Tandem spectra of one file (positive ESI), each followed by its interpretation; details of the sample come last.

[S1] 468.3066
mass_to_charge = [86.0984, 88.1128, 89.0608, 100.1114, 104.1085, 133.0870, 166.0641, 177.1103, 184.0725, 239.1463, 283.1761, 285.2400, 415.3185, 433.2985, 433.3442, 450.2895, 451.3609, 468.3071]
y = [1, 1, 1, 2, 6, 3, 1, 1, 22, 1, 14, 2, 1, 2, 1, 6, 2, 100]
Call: Best ion formula, uncertain: C22H47NO7P+. This ion alone may not settle the call. RT 66 s.

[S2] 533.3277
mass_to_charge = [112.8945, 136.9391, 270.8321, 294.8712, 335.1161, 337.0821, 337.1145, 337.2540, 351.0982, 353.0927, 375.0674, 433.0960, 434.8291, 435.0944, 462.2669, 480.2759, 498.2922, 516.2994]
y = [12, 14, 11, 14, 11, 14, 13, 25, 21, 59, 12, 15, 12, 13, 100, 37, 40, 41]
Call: Best ion formula, uncertain: C26H49N2O7S+. RT 23 s.

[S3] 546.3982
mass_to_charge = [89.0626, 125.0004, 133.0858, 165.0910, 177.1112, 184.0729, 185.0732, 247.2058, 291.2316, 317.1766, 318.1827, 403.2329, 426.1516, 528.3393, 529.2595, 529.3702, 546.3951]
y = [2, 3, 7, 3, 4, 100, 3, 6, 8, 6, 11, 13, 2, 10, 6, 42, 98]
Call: Mass differences fit NH3 to 529.3702. RT 84 s.

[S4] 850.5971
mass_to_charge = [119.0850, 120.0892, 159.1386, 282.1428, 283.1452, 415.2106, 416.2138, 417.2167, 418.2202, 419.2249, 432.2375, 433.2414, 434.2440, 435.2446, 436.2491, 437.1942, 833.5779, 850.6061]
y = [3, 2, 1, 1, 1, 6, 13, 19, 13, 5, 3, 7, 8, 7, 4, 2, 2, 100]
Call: Small ions: 159.1386 C9H19O2+, 119.0850 C9H11+. RT 36 s.

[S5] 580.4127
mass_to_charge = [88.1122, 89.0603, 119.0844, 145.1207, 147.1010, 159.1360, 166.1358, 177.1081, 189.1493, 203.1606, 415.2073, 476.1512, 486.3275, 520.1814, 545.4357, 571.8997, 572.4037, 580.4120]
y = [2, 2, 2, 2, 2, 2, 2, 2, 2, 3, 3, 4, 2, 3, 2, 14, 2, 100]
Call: Small ions: 89.0603 C4H9O2+, 88.1122 C5H14N+. Possible markers: 89.0603 (polyethylene glycol unit). RT 45 s.

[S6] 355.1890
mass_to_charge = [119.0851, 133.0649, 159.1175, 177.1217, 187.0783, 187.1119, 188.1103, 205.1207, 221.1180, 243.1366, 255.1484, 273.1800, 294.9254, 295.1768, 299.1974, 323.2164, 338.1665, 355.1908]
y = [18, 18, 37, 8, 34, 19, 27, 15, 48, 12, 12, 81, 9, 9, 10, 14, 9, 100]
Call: Small ions: 159.1175 C12H15+, 119.0851 C9H11+. RT 85 s.

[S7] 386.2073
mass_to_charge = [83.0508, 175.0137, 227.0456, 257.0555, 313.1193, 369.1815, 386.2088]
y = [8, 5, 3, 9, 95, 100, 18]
ann = ["", "", "", "", "C15H22O5P+ loss of C4H11N", "C19H30O5P+ loss of NH3", "precursor"]
Call: Best ion formula, uncertain: C19H33NO5P+. (p = 0.57). RT 44 s.

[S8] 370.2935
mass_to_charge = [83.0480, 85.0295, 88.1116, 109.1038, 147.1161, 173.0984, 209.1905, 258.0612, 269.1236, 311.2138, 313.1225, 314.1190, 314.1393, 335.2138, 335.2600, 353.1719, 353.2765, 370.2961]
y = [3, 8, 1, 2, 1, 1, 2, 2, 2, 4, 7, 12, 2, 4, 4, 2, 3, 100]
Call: Best ion formula, uncertain: C21H40NO4+. The call may need more than this one scan. RT 47 s.

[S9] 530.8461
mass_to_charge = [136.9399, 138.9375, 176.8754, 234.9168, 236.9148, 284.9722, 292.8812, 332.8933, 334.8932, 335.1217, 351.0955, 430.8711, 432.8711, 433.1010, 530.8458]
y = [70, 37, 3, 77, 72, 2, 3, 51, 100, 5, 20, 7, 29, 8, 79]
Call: Reads as inorganic or metal-containing ion. (p = 0.80). RT 25 s.

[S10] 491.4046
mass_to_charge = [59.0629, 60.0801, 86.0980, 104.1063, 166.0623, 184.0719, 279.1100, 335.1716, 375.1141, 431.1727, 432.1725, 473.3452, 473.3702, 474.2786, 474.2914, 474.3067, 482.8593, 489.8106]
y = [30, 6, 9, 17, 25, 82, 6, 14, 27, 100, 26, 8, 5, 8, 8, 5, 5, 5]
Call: Small ions: 104.1063 C5H14NO+, 60.0801 C3H10N+. Possible markers: 104.1063 (choline). RT 79 s.

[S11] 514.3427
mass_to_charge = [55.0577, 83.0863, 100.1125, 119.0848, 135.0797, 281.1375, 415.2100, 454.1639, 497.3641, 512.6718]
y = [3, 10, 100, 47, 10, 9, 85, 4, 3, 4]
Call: Small ions: 119.0848 C9H11+, 100.1125 C6H14N+, 83.0863 C6H11+. RT 35 s.

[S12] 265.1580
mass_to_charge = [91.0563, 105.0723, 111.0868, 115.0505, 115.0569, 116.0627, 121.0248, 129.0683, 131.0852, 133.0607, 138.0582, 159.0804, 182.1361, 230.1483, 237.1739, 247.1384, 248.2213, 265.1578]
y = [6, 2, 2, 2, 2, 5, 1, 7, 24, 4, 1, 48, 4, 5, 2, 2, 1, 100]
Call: Formula candidates: C19H21O+ (35% of fragment height). If C19H21O+: main product ions: 159.0804 C11H11O+, 131.0852 C10H11+. RT 83 s.

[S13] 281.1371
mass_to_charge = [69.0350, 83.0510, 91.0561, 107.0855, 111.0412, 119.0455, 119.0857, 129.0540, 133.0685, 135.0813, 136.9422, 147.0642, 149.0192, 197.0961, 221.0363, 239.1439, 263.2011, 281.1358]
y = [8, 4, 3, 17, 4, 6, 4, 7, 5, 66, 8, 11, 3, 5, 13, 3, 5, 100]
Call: Small ions: 119.0857 C9H11+, 107.0855 C8H11+. Formula candidates: C15H21O5+ (37% of fragment height). RT 32 s.

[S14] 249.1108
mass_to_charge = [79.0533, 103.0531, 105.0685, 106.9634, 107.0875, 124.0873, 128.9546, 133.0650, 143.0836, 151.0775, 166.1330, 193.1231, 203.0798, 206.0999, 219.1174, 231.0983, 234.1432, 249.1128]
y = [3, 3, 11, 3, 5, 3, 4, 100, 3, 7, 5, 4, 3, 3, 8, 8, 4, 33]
ann = ["", "", "", "", "", "", "", "C9H9O+", "", "", "", "C12H17O2+ loss of C2O2", "", "", "", "", "", "precursor"]
Call: Best ion formula, uncertain: C14H17O4+. The call may need more than this one scan. (p = 0.54). RT 75 s.

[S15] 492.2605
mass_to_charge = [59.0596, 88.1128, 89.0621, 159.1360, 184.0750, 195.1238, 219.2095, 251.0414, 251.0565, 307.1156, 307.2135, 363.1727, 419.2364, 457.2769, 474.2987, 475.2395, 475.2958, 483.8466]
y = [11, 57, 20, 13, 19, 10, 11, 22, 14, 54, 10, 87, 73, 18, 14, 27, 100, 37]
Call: Small ions: 88.1128 C5H14N+, 59.0596 C2H7N2+. RT 58 s.

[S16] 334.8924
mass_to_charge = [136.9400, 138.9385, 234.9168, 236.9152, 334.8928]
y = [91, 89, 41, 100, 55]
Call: Reads as inorganic or metal-containing ion. (p = 0.80). RT 24 s.

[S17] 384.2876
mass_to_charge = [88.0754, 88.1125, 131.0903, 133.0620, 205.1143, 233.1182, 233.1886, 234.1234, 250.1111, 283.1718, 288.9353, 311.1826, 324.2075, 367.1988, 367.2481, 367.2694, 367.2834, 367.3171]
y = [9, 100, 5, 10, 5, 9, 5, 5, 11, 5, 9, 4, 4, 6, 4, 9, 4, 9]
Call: Small ions: 88.1125 C5H14N+, 88.0754 C4H10NO+. Formula candidates: C25H38NO2+ (30% of fragment height). RT 75 s.

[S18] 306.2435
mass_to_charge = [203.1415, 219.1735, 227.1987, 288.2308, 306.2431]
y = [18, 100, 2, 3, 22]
ann = ["", "C15H23O+ loss of C4H9NO", "", "", "precursor"]
Call: Composition C19H32NO2+; not identified further. Class: Benzene and substituted derivatives. This scan alone may not settle the call. (p = 0.98). RT 70 s.

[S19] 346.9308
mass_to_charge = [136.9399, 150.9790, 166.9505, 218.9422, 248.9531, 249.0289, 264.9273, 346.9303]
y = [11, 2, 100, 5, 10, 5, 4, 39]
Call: Reads as inorganic or metal-containing ion. (p = 0.80). RT 24 s.

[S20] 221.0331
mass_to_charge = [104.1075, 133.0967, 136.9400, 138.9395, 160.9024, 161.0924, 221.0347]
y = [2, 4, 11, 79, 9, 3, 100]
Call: Reads as inorganic or metal-containing ion. (p = 0.80). RT 29 s.

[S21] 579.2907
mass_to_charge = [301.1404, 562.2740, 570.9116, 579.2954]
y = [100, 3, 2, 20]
ann = ["C16H22NaO4+", "", "", "precursor"]
Call: Best ion formula, uncertain: C32H44NaO8+. (p = 0.55). RT 69 s.

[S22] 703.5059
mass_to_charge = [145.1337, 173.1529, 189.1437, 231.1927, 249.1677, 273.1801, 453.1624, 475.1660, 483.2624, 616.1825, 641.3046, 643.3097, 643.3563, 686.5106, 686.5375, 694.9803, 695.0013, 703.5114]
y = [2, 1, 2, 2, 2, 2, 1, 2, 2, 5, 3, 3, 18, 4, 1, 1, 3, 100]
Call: Small ions: 145.1337 C7H17N2O+. RT 82 s.

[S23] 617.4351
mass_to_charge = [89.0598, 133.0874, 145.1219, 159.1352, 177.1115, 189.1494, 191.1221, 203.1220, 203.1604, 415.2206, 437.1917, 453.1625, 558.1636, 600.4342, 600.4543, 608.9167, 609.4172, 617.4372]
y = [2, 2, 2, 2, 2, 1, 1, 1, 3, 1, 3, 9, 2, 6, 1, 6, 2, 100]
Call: Small ions: 89.0598 C4H9O2+. Possible markers: 89.0598 (polyethylene glycol unit). RT 38 s.

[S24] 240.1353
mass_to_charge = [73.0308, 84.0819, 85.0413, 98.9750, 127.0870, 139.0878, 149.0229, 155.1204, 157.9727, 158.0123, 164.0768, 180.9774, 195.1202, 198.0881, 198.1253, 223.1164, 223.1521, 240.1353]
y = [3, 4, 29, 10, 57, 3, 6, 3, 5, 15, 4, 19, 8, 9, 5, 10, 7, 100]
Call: Mass differences fit C3H6 to 198.0881. Small ions: 127.0870 C6H11N2O+. RT 9 s.

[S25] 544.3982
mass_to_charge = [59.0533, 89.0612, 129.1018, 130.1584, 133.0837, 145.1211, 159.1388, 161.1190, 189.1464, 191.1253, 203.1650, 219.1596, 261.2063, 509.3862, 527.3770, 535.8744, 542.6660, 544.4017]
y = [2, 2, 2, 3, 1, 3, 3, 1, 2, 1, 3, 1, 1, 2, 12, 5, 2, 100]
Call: Small ions: 159.1388 C9H19O2+, 130.1584 C8H20N+. RT 32 s.

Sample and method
Species: Homo sapiens
Sample metadata: clinical group: control (non-SIDS death); method: positive mode; material: postmortem serum
Dataset: Metabolomics Workbench ST000673 - GNPS - Lipidomics in (SIDS) Sudden Infant Death Syndrome
Tags: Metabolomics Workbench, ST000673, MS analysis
